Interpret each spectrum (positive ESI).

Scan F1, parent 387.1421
**strong (> 33 %)** 387.1429 [C19H24NaO7+ precursor]
**medium (8–33 %)** 89.0602 [C4H9O2+], 103.0757 [C5H11O2+], 143.0701 [C7H11O3+], 369.1335
**weak (≤ 8 %)** 90.0634, 95.0496 [C6H7O+], 97.0658 [C6H9O+], 109.0652 [C7H9O+], 119.0858 [C9H11+], 121.0648 [C8H9O+], 121.1011 [C9H13+], 125.0601 [C7H9O2+], 133.1011 [C10H13+], 135.0804 [C9H11O+], 144.0743, 145.1017 [C11H13+], 147.0803 [C10H11O+], 157.1009 [C12H13+], 161.0957 [C11H13O+], 178.0798, 197.1320 [C15H17+], 213.1263 [C13H18NaO+], 237.1269 [C17H17O+], 253.1223 [C17H17O2+], 281.1186 [C18H17O3+], 288.1301, 295.1350, 306.1393, 325.1430 [C18H22NaO4+ (CH2O3 lost)], 334.1363, 341.1367 [C18H22NaO5+ (CH2O2 lost)], 351.1613, 352.1450, 369.1762, 370.1588
-> Likely formula C19H24O7 ([M+Na]+, ion C19H24NaO7+). Another ion of the same compound would help confirm this. Elutes at 4.7 min.

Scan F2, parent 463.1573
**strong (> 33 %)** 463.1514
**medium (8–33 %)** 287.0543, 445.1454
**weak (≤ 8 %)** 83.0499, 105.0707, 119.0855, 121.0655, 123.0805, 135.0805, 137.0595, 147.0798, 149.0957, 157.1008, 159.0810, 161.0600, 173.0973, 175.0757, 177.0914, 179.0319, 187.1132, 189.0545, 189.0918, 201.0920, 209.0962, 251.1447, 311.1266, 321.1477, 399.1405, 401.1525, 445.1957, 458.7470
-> Low-mass fragments fit 157.1008 C12H13+, 135.0805 C9H11O+, 123.0805 C8H11O+, 121.0655 C8H9O+, 119.0855 C9H11+, 105.0707 C8H9+, 83.0499 C5H7O+. Elutes at 4.8 min.

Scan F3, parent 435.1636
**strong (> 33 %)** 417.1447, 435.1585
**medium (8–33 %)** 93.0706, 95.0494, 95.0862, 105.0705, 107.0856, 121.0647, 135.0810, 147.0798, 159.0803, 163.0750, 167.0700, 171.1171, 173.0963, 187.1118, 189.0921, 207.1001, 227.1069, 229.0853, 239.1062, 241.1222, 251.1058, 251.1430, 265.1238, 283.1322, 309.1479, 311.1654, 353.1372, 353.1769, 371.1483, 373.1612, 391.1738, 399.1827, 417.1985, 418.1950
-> Neutral losses: CO2 to 391.1738, CH2O2 + H2O to 371.1483. Low-mass fragments fit 171.1171 C13H15+, 135.0810 C9H11O+, 107.0856 C8H11+, 105.0705 C8H9+, 95.0862 C7H11+, 95.0494 C6H7O+, 93.0706 C7H9+. Elutes at 5.0 min.

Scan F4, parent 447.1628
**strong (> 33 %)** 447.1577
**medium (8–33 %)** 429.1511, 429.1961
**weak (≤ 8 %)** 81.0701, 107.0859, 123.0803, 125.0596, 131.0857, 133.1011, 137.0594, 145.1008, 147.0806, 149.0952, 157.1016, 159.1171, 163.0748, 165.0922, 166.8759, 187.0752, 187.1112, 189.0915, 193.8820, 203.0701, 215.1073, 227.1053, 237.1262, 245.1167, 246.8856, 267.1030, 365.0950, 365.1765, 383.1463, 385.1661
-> Low-mass fragments fit 159.1171 C12H15+, 157.1016 C12H13+, 145.1008 C11H13+, 133.1011 C10H13+, 131.0857 C10H11+, 107.0859 C8H11+, 81.0701 C6H9+. Elutes at 5.1 min.

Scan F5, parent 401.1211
**strong (> 33 %)** 401.1193 [C19H22NaO8+ precursor]
**medium (8–33 %)** 365.1404, 383.1082, 383.1495
**weak (≤ 8 %)** 81.0705 [C6H9+], 91.0549 [C7H7+], 97.0654 [C6H9O+], 99.0450 [C5H7O2+], 109.0651 [C7H9O+], 109.1017 [C8H13+], 113.0604 [C6H9O2+], 119.0857 [C9H11+], 121.1019 [C9H13+], 125.0960 [C8H13O+], 135.0809 [C9H11O+], 149.0974, 157.1014 [C12H13+], 187.1119 [C13H15O+], 189.0918 [C12H13O2+], 197.0968 [C14H13O+], 203.1075 [C13H15O2+], 239.1066 [C16H15O2+], 245.1155 [C13H18NaO3+], 267.1388, 295.1003, 295.1324, 309.1477, 337.1450, 339.1609, 348.1514, 355.1551, 357.1696, 357.2526, 366.1632, 383.1911, 384.1409
-> Likely formula C19H22O8 ([M+Na]+, ion C19H22NaO8+). Another ion of the same compound would help confirm this. Elutes at 5.3 min.

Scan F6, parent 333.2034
**strong (> 33 %)** 333.2040 [C18H30NaO4+ precursor]
**medium (8–33 %)** 131.0492 [C9H7O+], 315.1600, 315.1946 [C18H28NaO3+ (H2O lost)]
**weak (≤ 8 %)** 81.0704 [C6H9+], 95.0859 [C7H11+], 102.0916, 103.0546 [C8H7+], 105.0701 [C8H9+], 107.0860 [C8H11+], 109.0653 [C7H9O+], 119.0858 [C9H11+], 121.1014 [C9H13+], 135.0804 [C9H11O+], 157.1017 [C12H13+], 159.0808 [C11H11O+], 161.0967 [C11H13O+], 171.1166 [C13H15+], 173.0961 [C12H13O+], 185.1323, 199.1119, 203.1075, 204.1023, 213.1278 [C15H17O+], 227.1078, 227.1438 [C16H19O+], 232.0977, 241.1231, 255.1375, 269.1532, 273.1118, 273.1487, 287.1293, 287.1647, 297.1481, 315.1221
-> Ion formula probably C18H30NaO4+. Elutes at 5.8 min.

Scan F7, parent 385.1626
**strong (> 33 %)** 385.1617 [C20H26NaO6+ precursor]
**medium (8–33 %)** 367.1533 [C20H24NaO5+ (H2O lost)]
**weak (≤ 8 %)** 81.0704 [C6H9+], 93.0706 [C7H9+], 97.0652 [C6H9O+], 105.0699 [C8H9+], 107.0858 [C8H11+], 109.0648 [C7H9O+], 119.0859 [C9H11+], 135.1172 [C10H15+], 137.0961 [C9H13O+], 139.0754 [C8H11O2+], 143.0854 [C11H11+], 145.1022 [C11H13+], 147.1159, 161.0969 [C11H13O+], 163.0756 [C10H11O2+], 165.0904 [C10H13O2+], 187.1115 [C13H15O+], 189.0909 [C12H13O2+], 213.0733 [C8H14NaO5+], 243.1376 [C16H19O2+], 265.1215 [C16H18NaO2+], 303.1368, 304.1609, 321.1474 [C19H22NaO3+ (CH2O2 + H2O lost)], 321.1854, 322.1686, 323.1619 [C19H24NaO3+ (CH2O3 lost)], 325.1435 [C20H21O4+ (H5NaO2 lost)], 332.1561, 339.1577 [C19H24NaO4+ (CH2O2 lost)], 339.1981, 341.1723 [C19H26NaO4+ (CO2 lost)], 350.1686, 367.1937
-> Ion formula probably C20H26NaO6+. Elutes at 6.0 min.

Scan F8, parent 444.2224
**strong (> 33 %)** 235.1085, 281.1133, 349.1646 [C19H25O6+ (C2H9NO3 lost)], 381.1914 [C20H29O7+ (CH5NO2 lost)], 427.1971 [C21H31O9+ (NH3 lost)]
**medium (8–33 %)** 97.0653 [C6H9O+], 99.0445 [C5H7O2+], 115.0757 [C6H11O2+], 121.1016 [C9H13+], 123.0810 [C8H11O+], 125.0600 [C7H9O2+], 137.0958 [C9H13O+], 141.0547 [C7H9O3+], 147.1169 [C11H15+], 153.0906 [C9H13O2+], 175.1114 [C12H15O+], 177.1269 [C12H17O+], 179.1072 [C11H15O2+], 187.1116 [C13H15O+], 193.1224 [C12H17O2+], 231.1371, 245.1171, 249.1110, 275.1650 [C17H23O3+], 283.1173, 285.1479 [C18H21O3+], 303.1580, 305.1379, 321.1689 [C18H25O5+], 323.1498 [C17H23O6+], 331.1542 [C19H23O5+], 335.1850 [C19H27O5+], 345.1687 [C20H25O5+ (CH9NO4 lost)], 363.1796 [C20H27O6+ (CH7NO3 lost)], 391.1757 [C21H27O7+ (2 H2O + NH3 lost)], 409.1874 [C21H29O8+ (H2O + NH3 lost)]
-> Likely formula C21H30O9 ([M+NH4]+, ion C21H34NO9+). Elutes at 6.1 min.

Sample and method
Source given for the study: environmental samples
Acquired on: Q Exactive
Preparation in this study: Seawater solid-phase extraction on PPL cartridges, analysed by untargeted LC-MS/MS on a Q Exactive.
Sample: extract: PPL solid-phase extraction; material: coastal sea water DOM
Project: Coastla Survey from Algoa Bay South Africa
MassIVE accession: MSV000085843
